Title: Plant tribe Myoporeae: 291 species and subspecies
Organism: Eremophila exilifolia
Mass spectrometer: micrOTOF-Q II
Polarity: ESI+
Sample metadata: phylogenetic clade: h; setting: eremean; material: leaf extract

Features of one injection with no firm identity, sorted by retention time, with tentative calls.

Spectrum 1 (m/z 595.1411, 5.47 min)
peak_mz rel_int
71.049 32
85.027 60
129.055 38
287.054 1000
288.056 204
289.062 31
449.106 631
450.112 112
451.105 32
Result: Likely formula C30H26O13 ([M+H]+, ion C30H27O13+). Likely class: Flavonoids. (p = 0.73).
Fragment ions: 85.027 C4H5O2+; 287.054 C15H11O6+
Possible structures for C30H26O13 [M+H]+ (probability): Tiliroside, O=C(C=Cc1ccc(O)cc1)OCC1OC(Oc2c(-c3ccc(O)cc3)oc3cc(O)cc(O)c3c2=O)C(O)C(O)C1O 10%; buddlenoid A, O=C(C=Cc1ccc(O)cc1)OCC1OC(Oc2cc(O)c3c(=O)c(O)c(-c4ccc(O)cc4)oc3c2)C(O)C(O)C1O 5%; O=C(C=Cc1ccc(O)cc1)OCC1OC(Oc2cc3c(O)cc(=O)cc-3oc2-c2ccc(O)c(O)c2)C(O)C(O)C1O 4%; 7-O-(4-Hydroxycinnamoyl) astragalin, O=C(C=Cc1ccc(O)cc1)Oc1cc(O)c2c(=O)c(OC3OC(CO)C(O)C(O)C3O)c(-c3ccc(O)cc3)oc2c1 3%; something else 78%

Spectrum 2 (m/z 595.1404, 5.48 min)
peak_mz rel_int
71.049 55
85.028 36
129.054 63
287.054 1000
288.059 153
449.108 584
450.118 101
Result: Likely formula C30H26O13 ([M+H]+, ion C30H27O13+). Likely class: Flavonoids. (p = 0.73).
Fragment ions: 71.049 C4H7O+; 129.054 C6H9O3+; 287.054 C15H11O6+; 449.108 C21H21O11+
Possible structures for C30H26O13 [M+H]+ (probability): Tiliroside, O=C(C=Cc1ccc(O)cc1)OCC1OC(Oc2c(-c3ccc(O)cc3)oc3cc(O)cc(O)c3c2=O)C(O)C(O)C1O 10%; buddlenoid A, O=C(C=Cc1ccc(O)cc1)OCC1OC(Oc2cc(O)c3c(=O)c(O)c(-c4ccc(O)cc4)oc3c2)C(O)C(O)C1O 5%; O=C(C=Cc1ccc(O)cc1)OCC1OC(Oc2cc3c(O)cc(=O)cc-3oc2-c2ccc(O)c(O)c2)C(O)C(O)C1O 4%; 7-O-(4-Hydroxycinnamoyl) astragalin, O=C(C=Cc1ccc(O)cc1)Oc1cc(O)c2c(=O)c(OC3OC(CO)C(O)C(O)C3O)c(-c3ccc(O)cc3)oc2c1 3%; something else 78%

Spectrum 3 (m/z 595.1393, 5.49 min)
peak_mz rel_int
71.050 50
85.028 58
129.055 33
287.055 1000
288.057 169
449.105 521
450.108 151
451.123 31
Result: Likely formula C30H26O13 ([M+H]+, ion C30H27O13+). Likely class: Flavonoids. (p = 0.73).
Fragment ions: 71.050 C4H7O+; 85.028 C4H5O2+; 287.055 C15H11O6+
Possible structures for C30H26O13 [M+H]+ (probability): Tiliroside, O=C(C=Cc1ccc(O)cc1)OCC1OC(Oc2c(-c3ccc(O)cc3)oc3cc(O)cc(O)c3c2=O)C(O)C(O)C1O 10%; buddlenoid A, O=C(C=Cc1ccc(O)cc1)OCC1OC(Oc2cc(O)c3c(=O)c(O)c(-c4ccc(O)cc4)oc3c2)C(O)C(O)C1O 5%; O=C(C=Cc1ccc(O)cc1)OCC1OC(Oc2cc3c(O)cc(=O)cc-3oc2-c2ccc(O)c(O)c2)C(O)C(O)C1O 4%; 7-O-(4-Hydroxycinnamoyl) astragalin, O=C(C=Cc1ccc(O)cc1)Oc1cc(O)c2c(=O)c(OC3OC(CO)C(O)C(O)C3O)c(-c3ccc(O)cc3)oc2c1 3%; something else 78%

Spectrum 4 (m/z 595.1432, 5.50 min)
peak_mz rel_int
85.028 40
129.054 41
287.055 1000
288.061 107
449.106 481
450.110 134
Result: Likely formula C30H26O13 ([M+H]+, ion C30H27O13+). Likely class: Flavonoids. (p = 0.73).
Fragment ions: 85.028 C4H5O2+; 129.054 C6H9O3+; 287.055 C15H11O6+
Possible structures for C30H26O13 [M+H]+ (probability): Tiliroside, O=C(C=Cc1ccc(O)cc1)OCC1OC(Oc2c(-c3ccc(O)cc3)oc3cc(O)cc(O)c3c2=O)C(O)C(O)C1O 10%; buddlenoid A, O=C(C=Cc1ccc(O)cc1)OCC1OC(Oc2cc(O)c3c(=O)c(O)c(-c4ccc(O)cc4)oc3c2)C(O)C(O)C1O 5%; O=C(C=Cc1ccc(O)cc1)OCC1OC(Oc2cc3c(O)cc(=O)cc-3oc2-c2ccc(O)c(O)c2)C(O)C(O)C1O 4%; 7-O-(4-Hydroxycinnamoyl) astragalin, O=C(C=Cc1ccc(O)cc1)Oc1cc(O)c2c(=O)c(OC3OC(CO)C(O)C(O)C3O)c(-c3ccc(O)cc3)oc2c1 3%; something else 78%

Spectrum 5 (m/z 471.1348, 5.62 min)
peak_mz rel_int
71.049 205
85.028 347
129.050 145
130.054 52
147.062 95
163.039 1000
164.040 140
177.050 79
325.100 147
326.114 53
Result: Likely metal adduct ion. (p = 0.58)

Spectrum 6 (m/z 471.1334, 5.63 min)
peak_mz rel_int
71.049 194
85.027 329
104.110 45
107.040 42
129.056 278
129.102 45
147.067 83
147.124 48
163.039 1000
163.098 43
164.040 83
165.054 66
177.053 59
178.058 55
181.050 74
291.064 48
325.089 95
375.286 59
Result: Likely metal adduct ion. (p = 0.58)

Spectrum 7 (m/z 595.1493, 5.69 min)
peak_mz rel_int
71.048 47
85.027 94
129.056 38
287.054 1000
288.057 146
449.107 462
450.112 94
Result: Likely formula C30H26O13 ([M+H]+, ion C30H27O13+). Likely class: Flavonoids. (p = 0.73).
Fragment ions: 71.048 C4H7O+; 85.027 C4H5O2+; 287.054 C15H11O6+
Possible structures for C30H26O13 [M+H]+ (probability): Tiliroside, O=C(C=Cc1ccc(O)cc1)OCC1OC(Oc2c(-c3ccc(O)cc3)oc3cc(O)cc(O)c3c2=O)C(O)C(O)C1O 10%; buddlenoid A, O=C(C=Cc1ccc(O)cc1)OCC1OC(Oc2cc(O)c3c(=O)c(O)c(-c4ccc(O)cc4)oc3c2)C(O)C(O)C1O 5%; O=C(C=Cc1ccc(O)cc1)OCC1OC(Oc2cc3c(O)cc(=O)cc-3oc2-c2ccc(O)c(O)c2)C(O)C(O)C1O 4%; 7-O-(4-Hydroxycinnamoyl) astragalin, O=C(C=Cc1ccc(O)cc1)Oc1cc(O)c2c(=O)c(OC3OC(CO)C(O)C(O)C3O)c(-c3ccc(O)cc3)oc2c1 3%; something else 78%

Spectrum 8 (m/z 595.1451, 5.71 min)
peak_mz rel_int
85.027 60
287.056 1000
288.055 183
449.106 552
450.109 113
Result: Likely formula C30H26O13 ([M+H]+, ion C30H27O13+). Likely class: Flavonoids. (p = 0.73).
Fragment ions: 85.027 C4H5O2+; 287.056 C15H11O6+
Possible structures for C30H26O13 [M+H]+ (probability): Tiliroside, O=C(C=Cc1ccc(O)cc1)OCC1OC(Oc2c(-c3ccc(O)cc3)oc3cc(O)cc(O)c3c2=O)C(O)C(O)C1O 10%; buddlenoid A, O=C(C=Cc1ccc(O)cc1)OCC1OC(Oc2cc(O)c3c(=O)c(O)c(-c4ccc(O)cc4)oc3c2)C(O)C(O)C1O 5%; O=C(C=Cc1ccc(O)cc1)OCC1OC(Oc2cc3c(O)cc(=O)cc-3oc2-c2ccc(O)c(O)c2)C(O)C(O)C1O 4%; 7-O-(4-Hydroxycinnamoyl) astragalin, O=C(C=Cc1ccc(O)cc1)Oc1cc(O)c2c(=O)c(OC3OC(CO)C(O)C(O)C3O)c(-c3ccc(O)cc3)oc2c1 3%; something else 78%

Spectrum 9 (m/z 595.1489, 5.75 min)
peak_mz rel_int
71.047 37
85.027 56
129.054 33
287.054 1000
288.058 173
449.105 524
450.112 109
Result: Likely formula C30H26O13 ([M+H]+, ion C30H27O13+). Likely class: Flavonoids. (p = 0.73).
Fragment ions: 85.027 C4H5O2+; 287.054 C15H11O6+
Possible structures for C30H26O13 [M+H]+ (probability): Tiliroside, O=C(C=Cc1ccc(O)cc1)OCC1OC(Oc2c(-c3ccc(O)cc3)oc3cc(O)cc(O)c3c2=O)C(O)C(O)C1O 10%; buddlenoid A, O=C(C=Cc1ccc(O)cc1)OCC1OC(Oc2cc(O)c3c(=O)c(O)c(-c4ccc(O)cc4)oc3c2)C(O)C(O)C1O 5%; O=C(C=Cc1ccc(O)cc1)OCC1OC(Oc2cc3c(O)cc(=O)cc-3oc2-c2ccc(O)c(O)c2)C(O)C(O)C1O 4%; 7-O-(4-Hydroxycinnamoyl) astragalin, O=C(C=Cc1ccc(O)cc1)Oc1cc(O)c2c(=O)c(OC3OC(CO)C(O)C(O)C3O)c(-c3ccc(O)cc3)oc2c1 3%; something else 78%

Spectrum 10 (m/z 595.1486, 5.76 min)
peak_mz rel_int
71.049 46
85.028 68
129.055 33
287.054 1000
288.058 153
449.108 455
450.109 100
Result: Likely formula C30H26O13 ([M+H]+, ion C30H27O13+). Likely class: Flavonoids. (p = 0.73).
Fragment ions: 71.049 C4H7O+; 85.028 C4H5O2+; 287.054 C15H11O6+; 449.108 C21H21O11+
Possible structures for C30H26O13 [M+H]+ (probability): Tiliroside, O=C(C=Cc1ccc(O)cc1)OCC1OC(Oc2c(-c3ccc(O)cc3)oc3cc(O)cc(O)c3c2=O)C(O)C(O)C1O 10%; buddlenoid A, O=C(C=Cc1ccc(O)cc1)OCC1OC(Oc2cc(O)c3c(=O)c(O)c(-c4ccc(O)cc4)oc3c2)C(O)C(O)C1O 5%; O=C(C=Cc1ccc(O)cc1)OCC1OC(Oc2cc3c(O)cc(=O)cc-3oc2-c2ccc(O)c(O)c2)C(O)C(O)C1O 4%; 7-O-(4-Hydroxycinnamoyl) astragalin, O=C(C=Cc1ccc(O)cc1)Oc1cc(O)c2c(=O)c(OC3OC(CO)C(O)C(O)C3O)c(-c3ccc(O)cc3)oc2c1 3%; something else 78%

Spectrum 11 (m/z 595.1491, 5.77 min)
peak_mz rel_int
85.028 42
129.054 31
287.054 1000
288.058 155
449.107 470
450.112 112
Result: Likely formula C30H26O13 ([M+H]+, ion C30H27O13+). Likely class: Flavonoids. (p = 0.73).
Fragment ions: 85.028 C4H5O2+; 287.054 C15H11O6+
Possible structures for C30H26O13 [M+H]+ (probability): Tiliroside, O=C(C=Cc1ccc(O)cc1)OCC1OC(Oc2c(-c3ccc(O)cc3)oc3cc(O)cc(O)c3c2=O)C(O)C(O)C1O 10%; buddlenoid A, O=C(C=Cc1ccc(O)cc1)OCC1OC(Oc2cc(O)c3c(=O)c(O)c(-c4ccc(O)cc4)oc3c2)C(O)C(O)C1O 5%; O=C(C=Cc1ccc(O)cc1)OCC1OC(Oc2cc3c(O)cc(=O)cc-3oc2-c2ccc(O)c(O)c2)C(O)C(O)C1O 4%; 7-O-(4-Hydroxycinnamoyl) astragalin, O=C(C=Cc1ccc(O)cc1)Oc1cc(O)c2c(=O)c(OC3OC(CO)C(O)C(O)C3O)c(-c3ccc(O)cc3)oc2c1 3%; something else 78%

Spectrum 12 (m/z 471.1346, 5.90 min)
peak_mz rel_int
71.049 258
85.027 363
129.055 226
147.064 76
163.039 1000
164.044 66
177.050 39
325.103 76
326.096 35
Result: Likely metal adduct ion. (p = 0.58)

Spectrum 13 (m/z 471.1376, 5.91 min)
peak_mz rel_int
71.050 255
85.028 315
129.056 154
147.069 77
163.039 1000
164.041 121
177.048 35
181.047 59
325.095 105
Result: Likely metal adduct ion. (p = 0.58)

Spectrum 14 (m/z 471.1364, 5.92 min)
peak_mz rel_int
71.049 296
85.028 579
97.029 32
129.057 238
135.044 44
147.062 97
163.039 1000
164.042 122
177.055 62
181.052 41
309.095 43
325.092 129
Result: Likely metal adduct ion. (p = 0.58)

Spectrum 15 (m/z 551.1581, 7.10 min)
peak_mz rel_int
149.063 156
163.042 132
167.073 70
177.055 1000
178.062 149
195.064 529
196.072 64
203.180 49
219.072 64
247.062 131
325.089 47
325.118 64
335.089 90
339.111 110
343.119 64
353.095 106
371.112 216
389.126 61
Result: Best ion formula, uncertain: C22H31O16+. Another ion of the same compound would help confirm this. (p = 0.78).
Fragment ions: 177.055 C10H9O3+; 195.064 C10H11O4+; 203.180 C15H23+; 247.062 C13H11O5+; 325.089 C15H17O8+; 339.111 C16H19O8+; 343.119 C19H19O6+; 353.095 C9H21O14+; 371.112 C20H19O7+

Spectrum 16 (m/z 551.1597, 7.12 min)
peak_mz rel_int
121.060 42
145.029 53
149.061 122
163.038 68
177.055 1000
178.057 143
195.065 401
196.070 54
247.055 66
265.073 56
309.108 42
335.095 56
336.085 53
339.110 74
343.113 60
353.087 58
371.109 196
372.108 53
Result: Best ion formula, uncertain: C22H31O16+. Another ion of the same compound would help confirm this. (p = 0.72).
Fragment ions: 145.029 C9H5O2+; 163.038 C9H7O3+; 177.055 C10H9O3+; 195.065 C10H11O4+; 265.073 C13H13O6+; 309.108 C19H17O4+; 335.095 C13H19O10+; 339.110 C16H19O8+; 343.113 C19H19O6+; 353.087 C16H17O9+; 371.109 C20H19O7+

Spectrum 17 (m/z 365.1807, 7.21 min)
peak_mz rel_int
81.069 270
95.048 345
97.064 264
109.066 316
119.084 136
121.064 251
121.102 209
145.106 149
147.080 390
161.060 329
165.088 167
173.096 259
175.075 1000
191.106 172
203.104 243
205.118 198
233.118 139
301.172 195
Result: Best ion formula, uncertain: C16H29O9+. A better scan would help confirm this. (p = 0.75).
Fragment ions: 81.069 C6H9+; 95.048 C6H7O+; 97.064 C6H9O+; 109.066 C7H9O+; 119.084 C9H11+; 121.064 C8H9O+; 121.102 C9H13+; 147.080 C10H11O+; 161.060 C10H9O2+; 173.096 C12H13O+; 175.075 C11H11O2+; 191.106 C12H15O2+; 203.104 C13H15O2+; 233.118 C14H17O3+

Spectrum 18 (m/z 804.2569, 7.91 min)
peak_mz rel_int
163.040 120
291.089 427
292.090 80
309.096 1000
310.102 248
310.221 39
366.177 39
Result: Best ion formula, uncertain: C34H46NO21+. (p = 0.78).
Fragment ions: 163.040 C9H7O3+; 309.096 C15H17O7+

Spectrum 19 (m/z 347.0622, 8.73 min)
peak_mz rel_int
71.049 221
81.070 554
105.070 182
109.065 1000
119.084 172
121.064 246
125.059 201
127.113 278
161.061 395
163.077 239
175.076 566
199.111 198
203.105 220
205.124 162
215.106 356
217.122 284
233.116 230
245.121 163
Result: Likely metal adduct ion. A better scan would help confirm this. (p = 0.61)

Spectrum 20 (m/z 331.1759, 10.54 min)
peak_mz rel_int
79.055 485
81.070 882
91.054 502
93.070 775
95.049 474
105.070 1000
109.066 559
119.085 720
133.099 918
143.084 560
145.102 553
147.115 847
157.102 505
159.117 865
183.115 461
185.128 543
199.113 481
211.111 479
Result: Best ion formula, uncertain: C16H27O7+. This spectrum alone may not be enough to confirm it. (p = 0.55).
Fragment ions: 79.055 C6H7+; 81.070 C6H9+; 91.054 C7H7+; 93.070 C7H9+; 95.049 C6H7O+; 105.070 C8H9+; 109.066 C7H9O+; 119.085 C9H11+; 133.099 C10H13+; 143.084 C11H11+; 145.102 C11H13+; 157.102 C12H13+; 159.117 C12H15+; 183.115 C14H15+; 199.113 C14H15O+; 211.111 C15H15O+

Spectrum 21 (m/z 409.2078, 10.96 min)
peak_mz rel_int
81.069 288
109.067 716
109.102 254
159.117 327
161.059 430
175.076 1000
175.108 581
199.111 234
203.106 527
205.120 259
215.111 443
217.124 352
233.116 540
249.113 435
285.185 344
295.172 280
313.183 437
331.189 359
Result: Reads as calcium adduct ion (CaC17H37O8+). (p = 0.56)

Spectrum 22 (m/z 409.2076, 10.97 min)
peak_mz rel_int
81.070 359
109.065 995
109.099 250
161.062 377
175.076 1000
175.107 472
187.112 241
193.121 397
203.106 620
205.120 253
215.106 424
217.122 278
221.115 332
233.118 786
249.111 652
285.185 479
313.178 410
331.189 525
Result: Reads as calcium adduct ion (CaC17H37O8+). (p = 0.56)

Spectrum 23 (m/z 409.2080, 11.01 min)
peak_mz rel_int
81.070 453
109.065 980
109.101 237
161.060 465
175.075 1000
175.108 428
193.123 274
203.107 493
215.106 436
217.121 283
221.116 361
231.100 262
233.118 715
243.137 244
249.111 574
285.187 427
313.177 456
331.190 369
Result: Reads as calcium adduct ion (CaC17H37O8+). (p = 0.56)

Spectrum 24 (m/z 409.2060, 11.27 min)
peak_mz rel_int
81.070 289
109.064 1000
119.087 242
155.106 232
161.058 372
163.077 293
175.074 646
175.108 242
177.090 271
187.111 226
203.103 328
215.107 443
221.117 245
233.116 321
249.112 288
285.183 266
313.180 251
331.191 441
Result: Reads as calcium adduct ion (CaC17H37O8+). (p = 0.56)

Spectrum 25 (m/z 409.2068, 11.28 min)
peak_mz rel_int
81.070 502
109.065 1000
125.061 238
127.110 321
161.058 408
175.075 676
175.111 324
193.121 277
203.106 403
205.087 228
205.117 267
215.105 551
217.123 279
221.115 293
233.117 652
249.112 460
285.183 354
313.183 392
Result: Reads as calcium adduct ion (CaC17H37O8+). (p = 0.56)
